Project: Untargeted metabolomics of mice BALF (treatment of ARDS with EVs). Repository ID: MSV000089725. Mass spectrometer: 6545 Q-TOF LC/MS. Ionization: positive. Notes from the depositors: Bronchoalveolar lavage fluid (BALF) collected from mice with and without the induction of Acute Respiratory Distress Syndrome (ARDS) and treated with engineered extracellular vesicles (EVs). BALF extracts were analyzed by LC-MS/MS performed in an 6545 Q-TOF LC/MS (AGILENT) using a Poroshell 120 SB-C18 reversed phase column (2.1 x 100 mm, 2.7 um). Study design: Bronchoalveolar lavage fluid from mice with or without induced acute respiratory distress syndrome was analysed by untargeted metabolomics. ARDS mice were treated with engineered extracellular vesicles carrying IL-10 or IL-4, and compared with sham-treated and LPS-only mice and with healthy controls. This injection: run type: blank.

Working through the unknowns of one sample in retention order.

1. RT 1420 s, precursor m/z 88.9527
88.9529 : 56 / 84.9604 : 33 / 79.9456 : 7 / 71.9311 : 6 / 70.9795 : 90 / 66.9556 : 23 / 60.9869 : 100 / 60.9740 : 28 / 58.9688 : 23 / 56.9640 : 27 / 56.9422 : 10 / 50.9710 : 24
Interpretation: Likely inorganic or metal-containing ion.

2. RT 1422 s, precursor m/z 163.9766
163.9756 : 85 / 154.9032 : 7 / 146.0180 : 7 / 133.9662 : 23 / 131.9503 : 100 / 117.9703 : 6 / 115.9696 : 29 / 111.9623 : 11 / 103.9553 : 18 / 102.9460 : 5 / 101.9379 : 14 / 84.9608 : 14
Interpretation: Likely inorganic or metal-containing ion.

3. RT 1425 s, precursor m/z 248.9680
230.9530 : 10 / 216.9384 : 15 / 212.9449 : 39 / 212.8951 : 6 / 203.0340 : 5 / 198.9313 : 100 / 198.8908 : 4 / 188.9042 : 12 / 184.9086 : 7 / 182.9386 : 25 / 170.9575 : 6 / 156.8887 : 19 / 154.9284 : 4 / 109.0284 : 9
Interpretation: Likely inorganic or metal-containing ion.

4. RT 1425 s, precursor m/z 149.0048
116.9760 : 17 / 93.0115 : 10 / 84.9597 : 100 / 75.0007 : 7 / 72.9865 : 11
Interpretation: Likely inorganic or metal-containing ion.

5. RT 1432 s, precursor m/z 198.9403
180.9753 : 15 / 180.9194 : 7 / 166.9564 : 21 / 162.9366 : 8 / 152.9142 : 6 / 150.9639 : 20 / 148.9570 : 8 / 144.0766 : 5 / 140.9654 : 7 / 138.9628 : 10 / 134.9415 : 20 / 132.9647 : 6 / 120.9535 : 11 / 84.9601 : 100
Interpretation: Likely inorganic or metal-containing ion.

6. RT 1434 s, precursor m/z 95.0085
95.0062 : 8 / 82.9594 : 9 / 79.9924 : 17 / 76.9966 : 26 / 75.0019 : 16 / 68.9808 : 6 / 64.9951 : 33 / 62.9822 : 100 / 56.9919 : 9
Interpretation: Mass differences fit H2O to 76.9966, HF to 75.0019, CH4O to 62.9822. No confident formula. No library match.

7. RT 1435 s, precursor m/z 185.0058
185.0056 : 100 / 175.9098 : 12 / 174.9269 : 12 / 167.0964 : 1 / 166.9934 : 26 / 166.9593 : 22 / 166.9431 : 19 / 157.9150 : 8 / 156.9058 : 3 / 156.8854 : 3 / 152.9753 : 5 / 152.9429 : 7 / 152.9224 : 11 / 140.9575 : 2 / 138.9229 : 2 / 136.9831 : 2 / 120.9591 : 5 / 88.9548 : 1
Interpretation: Likely inorganic or metal-containing ion. A better scan would help confirm this.

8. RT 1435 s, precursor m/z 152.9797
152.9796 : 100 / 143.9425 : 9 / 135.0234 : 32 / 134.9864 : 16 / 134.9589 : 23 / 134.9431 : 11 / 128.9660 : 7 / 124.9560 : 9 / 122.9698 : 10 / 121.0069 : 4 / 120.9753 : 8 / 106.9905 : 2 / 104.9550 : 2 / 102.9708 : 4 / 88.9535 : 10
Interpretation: Likely inorganic or metal-containing ion. A better scan would help confirm this.

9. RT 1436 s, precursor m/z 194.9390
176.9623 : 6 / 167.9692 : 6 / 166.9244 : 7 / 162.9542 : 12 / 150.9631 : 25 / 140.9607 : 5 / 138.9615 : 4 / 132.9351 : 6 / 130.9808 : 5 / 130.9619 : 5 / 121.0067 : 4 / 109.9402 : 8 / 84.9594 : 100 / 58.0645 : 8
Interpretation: Likely inorganic or metal-containing ion.

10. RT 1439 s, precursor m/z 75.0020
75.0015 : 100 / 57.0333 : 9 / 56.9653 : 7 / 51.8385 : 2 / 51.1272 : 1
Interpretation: Ion formula probably CH3N2S+. A better scan would help confirm this.

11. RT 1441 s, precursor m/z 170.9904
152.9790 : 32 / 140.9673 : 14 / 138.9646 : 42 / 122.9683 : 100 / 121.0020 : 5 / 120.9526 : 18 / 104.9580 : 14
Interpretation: Likely inorganic or metal-containing ion.

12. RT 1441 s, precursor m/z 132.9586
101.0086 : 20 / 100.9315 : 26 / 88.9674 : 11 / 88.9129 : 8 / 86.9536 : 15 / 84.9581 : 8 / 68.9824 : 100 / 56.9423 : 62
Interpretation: Likely inorganic or metal-containing ion.

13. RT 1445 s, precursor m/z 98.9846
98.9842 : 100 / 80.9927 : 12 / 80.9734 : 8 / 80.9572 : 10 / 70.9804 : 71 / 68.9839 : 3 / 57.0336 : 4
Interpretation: Likely inorganic or metal-containing ion.

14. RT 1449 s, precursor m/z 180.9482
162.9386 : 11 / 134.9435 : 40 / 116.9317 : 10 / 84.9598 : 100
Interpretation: Likely inorganic or metal-containing ion.

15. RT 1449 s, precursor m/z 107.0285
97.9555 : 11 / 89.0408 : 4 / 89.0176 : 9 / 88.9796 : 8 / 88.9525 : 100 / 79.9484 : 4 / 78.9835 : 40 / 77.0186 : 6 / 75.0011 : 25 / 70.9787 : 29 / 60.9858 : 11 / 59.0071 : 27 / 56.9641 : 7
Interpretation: Mass differences fit CH4O to 75.0011, C2H6O to 60.9858. No confident formula. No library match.

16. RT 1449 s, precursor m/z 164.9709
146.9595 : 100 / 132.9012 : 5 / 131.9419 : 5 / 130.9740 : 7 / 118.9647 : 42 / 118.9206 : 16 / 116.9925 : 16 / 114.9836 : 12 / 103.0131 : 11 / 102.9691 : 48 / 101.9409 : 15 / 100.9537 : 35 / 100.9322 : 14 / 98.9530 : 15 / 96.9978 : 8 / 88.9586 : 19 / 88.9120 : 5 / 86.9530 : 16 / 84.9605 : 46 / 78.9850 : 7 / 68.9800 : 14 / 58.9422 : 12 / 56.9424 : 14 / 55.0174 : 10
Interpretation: Likely inorganic or metal-containing ion.
